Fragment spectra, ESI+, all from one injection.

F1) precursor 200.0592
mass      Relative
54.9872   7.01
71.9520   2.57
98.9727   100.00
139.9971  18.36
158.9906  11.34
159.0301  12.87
Reads as calcium adduct ion (CaC7H14NO3+). (p = 0.58). Observed at 0.1 min.

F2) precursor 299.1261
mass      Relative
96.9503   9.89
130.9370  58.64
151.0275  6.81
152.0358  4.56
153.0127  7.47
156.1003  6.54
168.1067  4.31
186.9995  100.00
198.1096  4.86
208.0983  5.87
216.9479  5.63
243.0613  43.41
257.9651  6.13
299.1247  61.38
Tentative composition C12H28O2PS2+. This scan alone may not settle the call. Observed at 0.1 min.

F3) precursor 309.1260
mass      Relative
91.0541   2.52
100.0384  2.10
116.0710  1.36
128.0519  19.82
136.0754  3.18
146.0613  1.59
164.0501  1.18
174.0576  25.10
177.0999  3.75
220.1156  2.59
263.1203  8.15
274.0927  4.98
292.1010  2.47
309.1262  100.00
Losses from the precursor: CH2O2 to 263.1203. Tentative formulas, best first: C15H21N2O3S+ 0.62. The first would be C15H20N2O3S as [M+H]+. Under C15H21N2O3S+: assigned ions: 292.1010 C15H18NO3S+, 263.1203 C14H19N2OS+, 220.1156 C13H18NS+, 174.0576 C7H12NO2S+, 136.0754 C8H10NO+, 128.0519 C6H10NS+, 116.0710 C5H10NO2+, 100.0384 C4H6NO2+, 91.0541 C7H7+. Observed at 0.3 min.

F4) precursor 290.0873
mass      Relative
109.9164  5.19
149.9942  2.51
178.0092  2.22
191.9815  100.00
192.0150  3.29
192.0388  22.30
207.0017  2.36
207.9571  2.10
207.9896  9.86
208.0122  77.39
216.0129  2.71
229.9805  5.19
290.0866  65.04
Tentative composition C10H13N5NaO4+. Another ion of the same compound would help confirm this. Observed at 0.4 min.

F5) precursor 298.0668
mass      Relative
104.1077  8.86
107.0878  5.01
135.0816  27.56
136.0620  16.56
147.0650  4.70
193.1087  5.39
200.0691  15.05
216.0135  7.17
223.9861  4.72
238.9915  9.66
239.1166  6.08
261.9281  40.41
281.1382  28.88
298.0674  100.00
Losses from the precursor: C3H9N to 238.9915. Observed at 0.4 min.

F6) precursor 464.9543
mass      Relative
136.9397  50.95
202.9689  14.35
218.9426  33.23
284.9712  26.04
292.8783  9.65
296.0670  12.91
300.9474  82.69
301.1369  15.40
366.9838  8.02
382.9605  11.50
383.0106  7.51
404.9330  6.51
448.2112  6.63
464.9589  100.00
Likely inorganic or metal-containing ion. (p = 0.80). Observed at 0.4 min.

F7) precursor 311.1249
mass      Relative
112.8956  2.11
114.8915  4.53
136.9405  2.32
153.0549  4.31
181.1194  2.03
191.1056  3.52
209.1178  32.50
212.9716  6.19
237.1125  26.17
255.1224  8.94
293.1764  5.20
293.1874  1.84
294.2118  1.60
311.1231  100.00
Small ions: 153.0549 C8H9O3+. Tentative formulas, best first: C14H19N2O6+ 0.12. Observed at 0.5 min.

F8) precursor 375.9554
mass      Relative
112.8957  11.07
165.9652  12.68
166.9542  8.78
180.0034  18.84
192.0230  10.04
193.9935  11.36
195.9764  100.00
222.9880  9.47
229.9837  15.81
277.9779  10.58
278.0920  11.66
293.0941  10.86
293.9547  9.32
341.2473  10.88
Losses from the precursor: H3PO4 to 277.9779. Observed at 0.5 min.

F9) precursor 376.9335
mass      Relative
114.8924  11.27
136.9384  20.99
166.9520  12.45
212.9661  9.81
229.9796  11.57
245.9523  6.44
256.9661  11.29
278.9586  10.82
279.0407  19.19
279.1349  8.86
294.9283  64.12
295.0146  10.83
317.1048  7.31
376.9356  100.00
Likely inorganic or metal-containing ion. This scan alone may not settle the call. (p = 0.59). Observed at 0.5 min.

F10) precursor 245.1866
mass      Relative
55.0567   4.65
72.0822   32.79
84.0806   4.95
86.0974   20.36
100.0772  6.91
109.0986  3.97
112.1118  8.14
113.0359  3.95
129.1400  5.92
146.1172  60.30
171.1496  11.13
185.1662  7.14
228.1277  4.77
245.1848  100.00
Tentative composition C12H25N2O3+. This spectrum alone may not be enough to confirm it. (p = 0.61). Observed at 0.5 min.
Peak assignments: 84.0806: C5H10N+ | 112.1118: C7H14N+ | 146.1172: C7H16NO2+ | 171.1496: C9H19N2O+ | 245.1848: C12H25N2O3+ (precursor)

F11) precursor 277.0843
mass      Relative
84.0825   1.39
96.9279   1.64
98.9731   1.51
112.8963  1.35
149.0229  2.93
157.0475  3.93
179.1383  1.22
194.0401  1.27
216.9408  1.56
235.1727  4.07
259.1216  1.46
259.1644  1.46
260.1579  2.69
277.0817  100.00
No confident match or formula. Observed at 0.6 min.

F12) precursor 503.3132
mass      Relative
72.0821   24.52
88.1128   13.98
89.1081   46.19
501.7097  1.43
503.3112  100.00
Small ions: 89.1081 C4H13N2+, 88.1128 C5H14N+. Observed at 0.6 min.

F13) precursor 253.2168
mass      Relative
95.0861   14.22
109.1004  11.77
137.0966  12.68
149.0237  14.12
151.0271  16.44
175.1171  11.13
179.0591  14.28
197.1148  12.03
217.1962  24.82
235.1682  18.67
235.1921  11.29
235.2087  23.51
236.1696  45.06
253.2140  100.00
Losses from the precursor: 2 H2O to 217.1962. Small ions: 137.0966 C9H13O+, 109.1004 C8H13+, 95.0861 C7H11+. Observed at 0.7 min.

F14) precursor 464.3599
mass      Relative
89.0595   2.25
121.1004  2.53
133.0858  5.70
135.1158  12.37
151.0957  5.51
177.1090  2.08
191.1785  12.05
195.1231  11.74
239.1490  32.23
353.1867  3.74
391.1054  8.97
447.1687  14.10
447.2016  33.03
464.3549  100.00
Small ions: 121.1004 C9H13+, 89.0595 C4H9O2+. Observed at 0.8 min.

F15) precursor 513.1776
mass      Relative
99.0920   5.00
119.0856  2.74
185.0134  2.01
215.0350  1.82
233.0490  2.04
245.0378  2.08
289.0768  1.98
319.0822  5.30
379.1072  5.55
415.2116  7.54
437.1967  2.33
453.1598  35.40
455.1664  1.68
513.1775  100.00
Small ions: 119.0856 C9H11+, 99.0920 C5H11N2+. Observed at 0.8 min.

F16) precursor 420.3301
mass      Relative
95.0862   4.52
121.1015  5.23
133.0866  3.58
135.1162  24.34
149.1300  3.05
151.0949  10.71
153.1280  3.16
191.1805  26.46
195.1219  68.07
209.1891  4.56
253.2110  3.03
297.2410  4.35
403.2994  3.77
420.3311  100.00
Likely formula C22H42O6 ([M+NH4]+, ion C22H46NO6+). (p = 0.81). Observed at 0.8 min.
Peak assignments: 95.0862: C7H11+ | 121.1015: C9H13+ | 135.1162: C10H15+ | 153.1280: C10H17O+ | 191.1805: C14H23+ | 195.1219: C8H19O5+ | 209.1891: C14H25O+ | 420.3311: C22H46NO6+ (precursor)

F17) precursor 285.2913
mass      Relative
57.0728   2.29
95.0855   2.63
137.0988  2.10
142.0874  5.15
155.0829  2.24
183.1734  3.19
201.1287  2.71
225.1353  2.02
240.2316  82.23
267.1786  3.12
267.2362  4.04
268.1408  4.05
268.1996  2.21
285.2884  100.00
Tentative composition C17H37N2O+. (p = 0.55). Observed at 0.9 min.
Peak assignments: 240.2316: C15H30NO+ | 285.2884: C17H37N2O+ (precursor)
Candidates for C17H36N2O [M+H]+, with the chance of each: N-[3-(Dimethylamino)propyl]dodecanamide, CCCCCCCCCCCC(=O)NCCCN(C)C (0.23) | N-[2-(dimethylamino)ethyl]tridecanamide, CCCCCCCCCCCCC(=O)NCCN(C)C (0.04) | other (0.73)

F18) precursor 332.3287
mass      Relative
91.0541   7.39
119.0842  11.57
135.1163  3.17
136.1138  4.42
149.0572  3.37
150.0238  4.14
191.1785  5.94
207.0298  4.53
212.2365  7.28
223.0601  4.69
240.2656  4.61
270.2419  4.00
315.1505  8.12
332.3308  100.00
Composition C23H42N+; not identified further. Observed at 1.0 min.

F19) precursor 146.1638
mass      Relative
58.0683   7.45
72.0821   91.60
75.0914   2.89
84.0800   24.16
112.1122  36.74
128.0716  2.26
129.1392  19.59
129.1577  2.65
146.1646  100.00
Small ions: 129.1392 C7H17N2+. Observed at 1.0 min.

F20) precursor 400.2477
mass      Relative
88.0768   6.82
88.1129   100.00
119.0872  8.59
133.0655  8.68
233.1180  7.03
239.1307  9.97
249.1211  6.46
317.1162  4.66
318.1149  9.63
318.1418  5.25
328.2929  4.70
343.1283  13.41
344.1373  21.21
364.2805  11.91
Small ions: 88.1129 C5H14N+. Tentative formulas, best first: C24H34NO4+ 0.11. Observed at 1.0 min.

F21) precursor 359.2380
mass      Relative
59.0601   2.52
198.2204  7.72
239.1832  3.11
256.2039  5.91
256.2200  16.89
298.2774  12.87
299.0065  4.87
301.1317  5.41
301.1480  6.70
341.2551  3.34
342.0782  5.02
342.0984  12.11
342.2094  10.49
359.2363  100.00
Losses from the precursor: NH3 to 342.2094. Small ions: 59.0601 C2H7N2+. Observed at 1.1 min.

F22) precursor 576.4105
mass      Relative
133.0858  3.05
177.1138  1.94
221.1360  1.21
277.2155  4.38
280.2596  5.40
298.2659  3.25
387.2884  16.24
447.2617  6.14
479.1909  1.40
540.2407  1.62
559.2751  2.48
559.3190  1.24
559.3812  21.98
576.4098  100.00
Tentative composition C30H58NO9+. This spectrum alone may not be enough to confirm it. (p = 0.63). Observed at 1.3 min.
Peak assignments: 133.0858: C6H13O3+ | 277.2155: C18H29O2+ | 298.2659: C22H34+• | 559.3812: C30H55O9+ | 576.4098: C30H58NO9+ (precursor)
Candidates for C30H54O9 [M+NH4]+, with the chance of each: Anapoe-X-114, CC(C)(C)CC(C)(C)c1ccc(OCCOCCOCCOCCOCCOCCOCCOCCO)cc1 (0.24) | CCCCCCCCc1ccc(OCCOCCOCCOCCOCCOCCOCCOCCO)cc1 (0.16) | other (0.60)

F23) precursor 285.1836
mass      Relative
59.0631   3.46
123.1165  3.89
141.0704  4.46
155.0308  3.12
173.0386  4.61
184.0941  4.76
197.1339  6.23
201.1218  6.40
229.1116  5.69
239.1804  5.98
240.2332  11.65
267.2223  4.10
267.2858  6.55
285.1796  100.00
Small ions: 141.0704 C11H9+, 123.1165 C9H15+. Observed at 1.3 min.

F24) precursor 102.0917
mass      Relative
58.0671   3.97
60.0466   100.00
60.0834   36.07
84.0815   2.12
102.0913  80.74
Tentative composition C5H12NO+. Observed at 1.3 min.

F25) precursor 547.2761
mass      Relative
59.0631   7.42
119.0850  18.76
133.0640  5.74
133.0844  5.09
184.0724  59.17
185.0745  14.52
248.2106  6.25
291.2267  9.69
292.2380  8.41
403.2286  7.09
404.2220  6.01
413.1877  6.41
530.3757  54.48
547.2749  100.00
Small ions: 119.0850 C9H11+. Observed at 1.4 min.

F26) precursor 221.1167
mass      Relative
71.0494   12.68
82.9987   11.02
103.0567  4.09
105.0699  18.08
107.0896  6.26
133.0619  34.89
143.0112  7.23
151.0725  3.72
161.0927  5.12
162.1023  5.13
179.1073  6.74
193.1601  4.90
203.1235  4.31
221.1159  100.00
Likely formula C13H16O3 ([M+H]+, ion C13H17O3+). Observed at 1.4 min.

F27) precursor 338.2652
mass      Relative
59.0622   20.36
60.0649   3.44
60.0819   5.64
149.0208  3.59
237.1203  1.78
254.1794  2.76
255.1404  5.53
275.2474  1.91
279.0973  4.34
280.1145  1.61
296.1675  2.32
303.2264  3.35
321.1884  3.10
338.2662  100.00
Tentative composition C18H37NNaO3+. Another ion of the same compound would help confirm this. Observed at 1.5 min.

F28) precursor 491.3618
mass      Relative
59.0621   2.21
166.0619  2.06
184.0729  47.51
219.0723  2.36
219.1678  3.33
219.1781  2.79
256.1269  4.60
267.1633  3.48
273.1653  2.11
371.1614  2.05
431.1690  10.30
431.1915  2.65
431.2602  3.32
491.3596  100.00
Tentative composition C25H52N2O5P+. (p = 0.56). Observed at 1.5 min.
Peak assignments: 166.0619: C5H13NO3P+ | 184.0729: C5H15NO4P+ | 491.3596: C25H52N2O5P+ (precursor)

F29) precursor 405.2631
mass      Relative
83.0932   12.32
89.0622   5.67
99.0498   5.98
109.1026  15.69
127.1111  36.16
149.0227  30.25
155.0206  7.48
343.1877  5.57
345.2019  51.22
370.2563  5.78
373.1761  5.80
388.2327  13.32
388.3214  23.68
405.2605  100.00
Tentative composition C24H37O5+. This scan alone may not settle the call. Observed at 1.8 min.

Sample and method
Organism: Homo sapiens
Strain: HuH-7_Lok
Treatment: BSA-oleate
Material: HuH-7_Lok liver cell line cells
Medium: delipidated serum DMEM
Dose: 200 µM oleate for 24 h
Genotype: PNPLA3 knockdown (shRNA)
Title: Metabolomics Workbench ST000679 - GNPS - Functional genomics study on Non Alcoholic fatty liver disease (NAFLD) - part II
